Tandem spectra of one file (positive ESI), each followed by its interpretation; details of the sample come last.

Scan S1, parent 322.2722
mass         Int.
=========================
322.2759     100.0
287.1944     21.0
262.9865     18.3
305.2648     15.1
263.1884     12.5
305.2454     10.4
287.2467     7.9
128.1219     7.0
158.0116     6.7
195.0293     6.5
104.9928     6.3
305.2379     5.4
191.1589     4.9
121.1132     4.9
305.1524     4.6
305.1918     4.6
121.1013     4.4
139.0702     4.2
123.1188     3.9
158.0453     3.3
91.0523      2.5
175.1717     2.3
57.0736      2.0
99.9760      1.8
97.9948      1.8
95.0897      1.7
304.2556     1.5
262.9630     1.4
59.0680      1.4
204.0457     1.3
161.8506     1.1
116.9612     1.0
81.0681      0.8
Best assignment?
Tentative composition C20H36NO2+. Eluted at 1.9 min.

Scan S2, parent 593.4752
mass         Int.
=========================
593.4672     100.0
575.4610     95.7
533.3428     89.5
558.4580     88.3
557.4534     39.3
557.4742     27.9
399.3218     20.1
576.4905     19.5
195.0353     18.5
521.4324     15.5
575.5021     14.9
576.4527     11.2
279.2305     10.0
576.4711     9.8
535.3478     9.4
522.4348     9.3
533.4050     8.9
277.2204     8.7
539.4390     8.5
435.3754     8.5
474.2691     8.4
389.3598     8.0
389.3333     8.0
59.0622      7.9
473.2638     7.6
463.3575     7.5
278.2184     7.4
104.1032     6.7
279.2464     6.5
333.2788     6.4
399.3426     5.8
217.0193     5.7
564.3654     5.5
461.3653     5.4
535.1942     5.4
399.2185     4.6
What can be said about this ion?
Ion formula C36H65O6+; adduct and structure open. A better scan would help confirm this. Eluted at 2.0 min.

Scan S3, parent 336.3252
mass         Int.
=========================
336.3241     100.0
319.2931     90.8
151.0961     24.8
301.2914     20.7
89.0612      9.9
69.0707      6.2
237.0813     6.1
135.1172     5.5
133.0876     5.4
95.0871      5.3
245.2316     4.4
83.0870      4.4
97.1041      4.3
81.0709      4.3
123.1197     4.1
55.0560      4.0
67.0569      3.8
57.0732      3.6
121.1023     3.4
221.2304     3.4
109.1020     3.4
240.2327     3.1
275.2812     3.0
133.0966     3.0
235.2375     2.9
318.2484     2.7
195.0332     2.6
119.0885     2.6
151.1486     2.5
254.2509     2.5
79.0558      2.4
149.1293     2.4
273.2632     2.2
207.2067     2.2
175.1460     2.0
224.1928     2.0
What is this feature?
Tentative composition C22H42NO+. Eluted at 2.0 min.

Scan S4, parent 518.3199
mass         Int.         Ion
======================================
518.3220     100.0        C24H50NNaO7P+ (precursor)
459.2463     53.4         C21H41NaO7P+
501.4006     7.2
477.1758     7.0
104.1060     5.4          C5H14NO+
323.1623     2.9          C14H28O6P+
313.2759     2.8          C19H37O3+
195.0325     2.8
459.2761     2.6
161.1474     1.5
146.9790     1.2
Identity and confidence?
Probably LPC 16:0, C24H50NO7P, as [M+Na]+. Eluted at 2.0 min.

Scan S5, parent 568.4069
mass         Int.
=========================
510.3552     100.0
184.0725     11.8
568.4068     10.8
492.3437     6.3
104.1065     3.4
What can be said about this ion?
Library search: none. No confident formula. Eluted at 2.0 min.

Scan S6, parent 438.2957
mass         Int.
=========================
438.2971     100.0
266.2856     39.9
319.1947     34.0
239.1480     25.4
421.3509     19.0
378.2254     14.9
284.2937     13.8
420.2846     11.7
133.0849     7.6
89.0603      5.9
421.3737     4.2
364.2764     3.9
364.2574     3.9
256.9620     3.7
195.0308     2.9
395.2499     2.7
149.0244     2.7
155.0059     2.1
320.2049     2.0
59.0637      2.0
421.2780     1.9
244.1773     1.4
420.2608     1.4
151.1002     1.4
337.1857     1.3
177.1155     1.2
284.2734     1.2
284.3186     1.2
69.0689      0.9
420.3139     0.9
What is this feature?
Ion formula C21H45NO6P+; adduct and structure open. A better scan would help confirm this. Eluted at 2.1 min.

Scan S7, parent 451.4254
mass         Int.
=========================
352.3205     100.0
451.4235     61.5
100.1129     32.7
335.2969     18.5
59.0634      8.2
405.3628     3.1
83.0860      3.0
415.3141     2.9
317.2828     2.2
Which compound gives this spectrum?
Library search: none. Formula candidates: C28H55N2O2+ 0.86. The first would be C28H54N2O2 as [M+H]+. Assuming C28H55N2O2+: fragments: 352.3205 C22H42NO2+, 335.2969 C22H39O2+, 100.1129 C6H14N+. Eluted at 2.1 min.

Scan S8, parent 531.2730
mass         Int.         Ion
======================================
531.2728     100.0        C33H39O6+ (precursor)
119.0857     45.8         C9H11+
133.0653     8.0          C9H9O+
397.2008     6.7          C24H29O5+
411.1802     5.1          C24H27O6+
307.1177     4.5          C16H19O6+
263.1280     3.5          C15H19O4+
235.1501     2.6          C18H19+
529.5805     1.3
237.1637     1.1
135.0806     1.0
243.0955     1.0
What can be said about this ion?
Tentative composition C33H39O6+. Another ion of the same compound would help confirm this. Eluted at 2.2 min.

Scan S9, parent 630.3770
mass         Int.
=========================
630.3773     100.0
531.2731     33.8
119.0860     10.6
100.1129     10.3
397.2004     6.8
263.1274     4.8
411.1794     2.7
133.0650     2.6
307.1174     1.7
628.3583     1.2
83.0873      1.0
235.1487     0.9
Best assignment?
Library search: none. Formula candidates: C32H57NO9P+ 0.30; C39H52NO6+ 0.12. Fragments with one fitting formula: 119.0860 C9H11+, 100.1129 C6H14N+. Eluted at 2.2 min.

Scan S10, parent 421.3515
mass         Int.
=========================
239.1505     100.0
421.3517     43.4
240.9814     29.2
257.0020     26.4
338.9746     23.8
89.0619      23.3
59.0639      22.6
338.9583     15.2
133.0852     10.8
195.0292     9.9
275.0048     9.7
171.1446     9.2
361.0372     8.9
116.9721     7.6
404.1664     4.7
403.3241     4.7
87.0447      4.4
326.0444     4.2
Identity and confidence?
Tentative composition C23H49O6+. A better scan would help confirm this. Eluted at 2.2 min.

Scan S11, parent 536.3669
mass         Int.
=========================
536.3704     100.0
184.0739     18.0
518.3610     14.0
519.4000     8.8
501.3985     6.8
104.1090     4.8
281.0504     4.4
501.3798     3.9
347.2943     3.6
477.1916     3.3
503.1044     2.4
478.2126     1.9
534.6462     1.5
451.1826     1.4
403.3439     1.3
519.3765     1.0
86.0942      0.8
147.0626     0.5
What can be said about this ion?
Likely formula C27H54NO7P ([M+H]+, ion C27H55NO7P+). Eluted at 2.2 min.

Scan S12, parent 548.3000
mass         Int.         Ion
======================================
531.2727     100.0        C33H39O6+
119.0861     49.5         C9H11+
548.2993     17.7         C33H42NO6+ (precursor)
263.1280     16.7         C15H19O4+
397.2012     15.3         C24H29O5+
133.0648     10.4         C9H9O+
411.1798     9.2          C24H27O6+
307.1181     5.5          C16H19O6+
235.1477     2.8
What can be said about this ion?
Likely formula C33H38O6 ([M+NH4]+, ion C33H42NO6+). Eluted at 2.2 min.

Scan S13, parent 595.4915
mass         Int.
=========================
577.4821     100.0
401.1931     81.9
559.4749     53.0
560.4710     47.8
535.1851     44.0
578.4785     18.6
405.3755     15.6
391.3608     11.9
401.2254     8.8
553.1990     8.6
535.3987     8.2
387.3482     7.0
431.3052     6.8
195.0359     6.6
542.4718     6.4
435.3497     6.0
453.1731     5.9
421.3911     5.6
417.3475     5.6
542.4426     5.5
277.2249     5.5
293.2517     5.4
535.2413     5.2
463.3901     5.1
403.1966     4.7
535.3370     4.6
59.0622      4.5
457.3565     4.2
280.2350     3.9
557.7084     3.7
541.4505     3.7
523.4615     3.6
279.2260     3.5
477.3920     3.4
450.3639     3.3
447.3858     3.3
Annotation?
Ion formula C36H67O6+; adduct and structure open. A better scan would help confirm this. Eluted at 2.2 min.

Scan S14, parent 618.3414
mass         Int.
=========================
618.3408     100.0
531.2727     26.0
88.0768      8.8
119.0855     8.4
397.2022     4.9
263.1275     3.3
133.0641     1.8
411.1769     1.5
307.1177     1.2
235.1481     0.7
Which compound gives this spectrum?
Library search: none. Formula candidates: C37H48NO7+ 0.27; C30H53NO10P+ 0.23. Fragments with one fitting formula: 119.0855 C9H11+, 88.0768 C4H10NO+. Eluted at 2.3 min.

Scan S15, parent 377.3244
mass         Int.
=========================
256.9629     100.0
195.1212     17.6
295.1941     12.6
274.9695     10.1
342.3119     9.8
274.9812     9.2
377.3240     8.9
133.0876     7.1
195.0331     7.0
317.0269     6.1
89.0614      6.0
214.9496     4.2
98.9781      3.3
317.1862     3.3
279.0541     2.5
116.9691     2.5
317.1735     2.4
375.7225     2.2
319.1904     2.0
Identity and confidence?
Tentative composition C21H45O5+. A better scan would help confirm this. Some main peaks are unassigned, so the spectrum may be mixed. Eluted at 2.3 min.

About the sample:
Sample origin: Homo sapiens
Material: fasted plasma
Clinical group: healthy control
Method: positive mode QTOF
Data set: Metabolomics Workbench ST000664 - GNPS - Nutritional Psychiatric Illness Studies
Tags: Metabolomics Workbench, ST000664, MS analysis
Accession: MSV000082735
